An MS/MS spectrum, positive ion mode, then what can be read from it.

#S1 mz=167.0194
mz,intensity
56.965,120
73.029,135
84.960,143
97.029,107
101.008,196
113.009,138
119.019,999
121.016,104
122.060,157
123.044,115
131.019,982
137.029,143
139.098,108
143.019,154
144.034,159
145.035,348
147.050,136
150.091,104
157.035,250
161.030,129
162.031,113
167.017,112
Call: Fragments with one fitting formula: 97.029 C5H5O2+. No formula scored well. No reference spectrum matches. RT = 22 s

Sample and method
Organism or sample type: Homo sapiens
Acquired on: Q Exactive
Run details: material: feces swab; extract: ethanol-water (9:1); clinical group: Staphylococcus aureus device infection; method: C18 reverse phase, positive ESI, Q Exactive; time: day 17; treatment: bacteriophage therapy with antibiotics
Dataset: Bacteriophage
